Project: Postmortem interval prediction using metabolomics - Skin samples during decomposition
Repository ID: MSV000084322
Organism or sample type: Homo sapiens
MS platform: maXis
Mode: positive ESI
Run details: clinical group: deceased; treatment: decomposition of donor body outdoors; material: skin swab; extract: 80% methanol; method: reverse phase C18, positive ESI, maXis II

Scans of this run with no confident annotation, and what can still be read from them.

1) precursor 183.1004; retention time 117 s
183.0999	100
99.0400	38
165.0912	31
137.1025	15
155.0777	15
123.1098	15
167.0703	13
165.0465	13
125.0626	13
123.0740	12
The ion is C10H15O3+. A better scan would help confirm this.

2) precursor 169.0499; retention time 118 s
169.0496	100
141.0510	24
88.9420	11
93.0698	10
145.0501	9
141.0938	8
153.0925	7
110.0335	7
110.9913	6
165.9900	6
The ion is C8H9O4+. A better scan would help confirm this.

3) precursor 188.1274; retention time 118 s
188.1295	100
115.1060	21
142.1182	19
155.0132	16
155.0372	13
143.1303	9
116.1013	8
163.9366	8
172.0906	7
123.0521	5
Tentative composition C9H18NO3+.

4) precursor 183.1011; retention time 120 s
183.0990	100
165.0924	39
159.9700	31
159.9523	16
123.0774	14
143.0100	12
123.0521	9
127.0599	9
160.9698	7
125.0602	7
Neutral losses: H2O to 165.0924. No confident formula. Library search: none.

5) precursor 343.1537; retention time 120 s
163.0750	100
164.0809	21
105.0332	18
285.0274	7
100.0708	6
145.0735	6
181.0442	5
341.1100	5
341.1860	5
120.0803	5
[M+H]+ of C20H22O5, probably Di(propylene glycol) dibenzoate, CC(COCC(C)OC(=O)c1ccccc1)OC(=O)c1ccccc1. A better scan would help confirm this. Confidence 0.72.
Annotated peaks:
- 105.0332: C7H5O+ benzoyl
- 163.0750: C10H11O2+ (piece *CC(C)OC(=O)c1ccccc1)
Structure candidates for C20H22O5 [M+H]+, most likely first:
- Di(propylene glycol) dibenzoate, CC(COCC(C)OC(=O)c1ccccc1)OC(=O)c1ccccc1, p=72%
- 2-(2-benzoyloxypropoxy)propyl benzoate, CC(COC(=O)c1ccccc1)OCC(C)OC(=O)c1ccccc1, p=12%
- 2-(1-benzoyloxypropan-2-yloxy)propyl benzoate, CC(COC(=O)c1ccccc1)OC(C)COC(=O)c1ccccc1, p=3%
- not listed, p=13%

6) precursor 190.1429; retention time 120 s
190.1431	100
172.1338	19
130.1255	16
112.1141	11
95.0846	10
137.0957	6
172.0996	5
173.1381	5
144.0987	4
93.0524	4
Tentative composition C9H20NO3+.

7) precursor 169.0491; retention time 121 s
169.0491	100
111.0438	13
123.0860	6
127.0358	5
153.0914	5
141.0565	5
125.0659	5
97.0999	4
The ion is C8H9O4+.

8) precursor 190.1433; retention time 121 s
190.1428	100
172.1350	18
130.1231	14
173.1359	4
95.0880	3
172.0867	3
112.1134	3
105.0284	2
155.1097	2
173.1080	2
Likely formula C9H19NO3 ([M+H]+, ion C9H20NO3+). A better scan would help confirm this. Confidence 0.88.
Annotated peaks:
- 112.1134: C7H14N+ (C2H6O3 lost)
- 130.1231: C7H16NO+ (C2H4O2 lost)
- 172.1350: C9H18NO2+ (H2O lost)
- 190.1428: precursor
Structure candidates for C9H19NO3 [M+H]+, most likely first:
- CCCCCC(O)C(N)CC(=O)O (in silico), p=11%
- not listed, p=89%

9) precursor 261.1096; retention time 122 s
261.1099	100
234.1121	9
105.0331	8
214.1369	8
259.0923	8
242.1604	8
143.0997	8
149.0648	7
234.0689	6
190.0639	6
The ion is C13H18NaO4+. This ion alone may not settle the call.

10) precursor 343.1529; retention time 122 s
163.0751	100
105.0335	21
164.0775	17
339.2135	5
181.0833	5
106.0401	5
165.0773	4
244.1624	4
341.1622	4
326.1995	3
[M+H]+ of C20H22O5, probably Di(propylene glycol) dibenzoate, CC(COCC(C)OC(=O)c1ccccc1)OC(=O)c1ccccc1. A better scan would help confirm this. Confidence 0.72.
Annotated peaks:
- 105.0335: C7H5O+ benzoyl
- 163.0751: C10H11O2+ (piece *CC(C)OC(=O)c1ccccc1)
Structure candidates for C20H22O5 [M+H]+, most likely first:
- Di(propylene glycol) dibenzoate, CC(COCC(C)OC(=O)c1ccccc1)OC(=O)c1ccccc1, p=72%
- 2-(2-benzoyloxypropoxy)propyl benzoate, CC(COC(=O)c1ccccc1)OCC(C)OC(=O)c1ccccc1, p=12%
- 2-(1-benzoyloxypropan-2-yloxy)propyl benzoate, CC(COC(=O)c1ccccc1)OC(C)COC(=O)c1ccccc1, p=3%
- not listed, p=13%

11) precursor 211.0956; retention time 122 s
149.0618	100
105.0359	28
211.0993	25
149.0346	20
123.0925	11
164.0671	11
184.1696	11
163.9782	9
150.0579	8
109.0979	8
The ion is C11H15O4+. A better scan would help confirm this. Some main peaks are unassigned, so the spectrum may be mixed.

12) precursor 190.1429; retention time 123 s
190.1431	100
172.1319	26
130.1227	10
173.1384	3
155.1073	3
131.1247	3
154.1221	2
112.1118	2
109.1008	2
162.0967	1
Likely formula C9H19NO3 ([M+H]+, ion C9H20NO3+). A better scan would help confirm this. Confidence 0.92.
Annotated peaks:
- 109.1008: C8H13+ (CH7NO3 lost)
- 112.1118: C7H14N+ (C2H6O3 lost)
- 130.1227: C7H16NO+ (C2H4O2 lost)
- 154.1221: C9H16NO+ (2 H2O lost)
- 155.1073: C9H15O2+ (H2O + NH3 lost)
- 172.1319: C9H18NO2+ (H2O lost)
- 190.1431: precursor

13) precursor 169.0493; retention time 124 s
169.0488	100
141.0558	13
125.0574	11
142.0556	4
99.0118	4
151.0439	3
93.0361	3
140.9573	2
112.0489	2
Likely formula C8H8O4 ([M+H]+, ion C8H9O4+).

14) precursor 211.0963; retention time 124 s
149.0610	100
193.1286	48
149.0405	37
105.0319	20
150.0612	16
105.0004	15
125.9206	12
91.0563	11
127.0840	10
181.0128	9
Likely formula C11H14O4 ([M+H]+, ion C11H15O4+).

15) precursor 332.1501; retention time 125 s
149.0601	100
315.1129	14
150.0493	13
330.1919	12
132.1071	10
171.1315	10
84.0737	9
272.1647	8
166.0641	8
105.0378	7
The ion is C18H22NO5+. A better scan would help confirm this. Confidence 0.91.
Annotated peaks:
- 149.0601: C9H9O2+ (C9H13NO3 lost)
- 166.0641: C12H8N+ (C6H14O5 lost)

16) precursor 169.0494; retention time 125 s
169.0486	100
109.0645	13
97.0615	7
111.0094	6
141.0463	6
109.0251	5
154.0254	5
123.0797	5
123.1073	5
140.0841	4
Likely formula C8H8O4 ([M+H]+, ion C8H9O4+).

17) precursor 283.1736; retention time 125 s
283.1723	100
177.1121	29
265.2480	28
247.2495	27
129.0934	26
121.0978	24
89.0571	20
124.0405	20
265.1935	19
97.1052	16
Tentative composition C12H27O7+. A better scan would help confirm this. Some main peaks are unassigned, so the spectrum may be mixed.

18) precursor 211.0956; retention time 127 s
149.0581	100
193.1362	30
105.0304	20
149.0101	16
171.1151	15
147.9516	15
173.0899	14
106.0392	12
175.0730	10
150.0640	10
[M+H]+ of C11H14O4; best candidate, uncertain: 2-(2-Hydroxyethoxy)ethyl benzoate, O=C(OCCOCCO)c1ccccc1.

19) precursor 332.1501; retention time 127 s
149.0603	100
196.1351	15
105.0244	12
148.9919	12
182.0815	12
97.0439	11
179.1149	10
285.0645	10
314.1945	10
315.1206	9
Tentative composition C18H22NO5+. Confidence 0.68.
Annotated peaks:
- 149.0603: C9H9O2+ (C9H13NO3 lost)
- 182.0815: C9H12NO3+ (C9H10O2 lost)
- 196.1351: C11H18NO2+ (C7H4O3 lost)
- 315.1206: C18H19O5+ (NH3 lost)

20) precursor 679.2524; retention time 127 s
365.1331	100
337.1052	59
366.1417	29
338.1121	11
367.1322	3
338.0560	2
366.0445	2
Candidate ion formulas, none certain: C33H43O15+ (score 0.13, explains 90%). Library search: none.

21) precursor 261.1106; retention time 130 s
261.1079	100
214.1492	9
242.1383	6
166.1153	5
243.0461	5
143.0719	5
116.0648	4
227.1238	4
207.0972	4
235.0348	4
Tentative composition C13H18NaO4+. This ion alone may not settle the call.

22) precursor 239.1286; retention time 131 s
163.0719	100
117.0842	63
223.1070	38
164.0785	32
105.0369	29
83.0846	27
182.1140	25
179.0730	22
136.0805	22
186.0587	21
The ion is C13H19O4+. A better scan would help confirm this. Some main peaks are unassigned, so the spectrum may be mixed.

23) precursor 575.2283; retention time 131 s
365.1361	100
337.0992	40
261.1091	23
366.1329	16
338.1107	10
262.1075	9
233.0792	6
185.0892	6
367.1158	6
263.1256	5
Likely formula C31H36O9 ([M+Na]+, ion C31H36NaO9+). A better scan would help confirm this. Confidence 0.74.
Annotated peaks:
- 261.1091: C13H18NaO4+

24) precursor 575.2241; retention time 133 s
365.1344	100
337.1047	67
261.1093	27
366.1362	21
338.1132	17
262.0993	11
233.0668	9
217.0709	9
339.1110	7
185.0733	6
Likely formula C31H36O9 ([M+Na]+, ion C31H36NaO9+). Confidence 0.73.
Annotated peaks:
- 217.0709: C9H13O6+
- 233.0668: C9H13O7+
- 261.1093: C13H18NaO4+
- 339.1110: C16H19O8+
- 365.1344: C20H22NaO5+

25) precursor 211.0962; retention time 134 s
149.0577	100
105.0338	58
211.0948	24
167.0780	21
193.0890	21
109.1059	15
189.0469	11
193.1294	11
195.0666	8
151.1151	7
Tentative composition C11H15O4+. Some main peaks are unassigned, so the spectrum may be mixed.

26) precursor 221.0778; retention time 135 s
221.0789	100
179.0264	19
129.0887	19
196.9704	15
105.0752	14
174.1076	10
Tentative composition C10H14NaO4+. This ion alone may not settle the call.

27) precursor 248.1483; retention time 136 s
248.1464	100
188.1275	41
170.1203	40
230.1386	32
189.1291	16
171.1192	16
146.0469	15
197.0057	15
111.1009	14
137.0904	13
Tentative composition C11H22NO5+.

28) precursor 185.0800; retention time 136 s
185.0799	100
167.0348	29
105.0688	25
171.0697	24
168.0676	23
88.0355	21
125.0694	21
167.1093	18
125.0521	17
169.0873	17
The ion is C9H13O4+. A better scan would help confirm this. Some main peaks are unassigned, so the spectrum may be mixed.

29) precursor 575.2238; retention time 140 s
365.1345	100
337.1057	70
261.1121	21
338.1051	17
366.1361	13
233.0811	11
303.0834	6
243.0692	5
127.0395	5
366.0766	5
Likely formula C31H36O9 ([M+Na]+, ion C31H36NaO9+). Confidence 0.75.
Annotated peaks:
- 127.0395: C6H7O3+
- 243.0692: C7H15O9+

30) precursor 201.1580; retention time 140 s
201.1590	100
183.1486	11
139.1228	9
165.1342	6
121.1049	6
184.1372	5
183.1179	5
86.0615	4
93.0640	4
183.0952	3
Neutral losses: H2O to 183.1486. No confident formula. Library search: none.
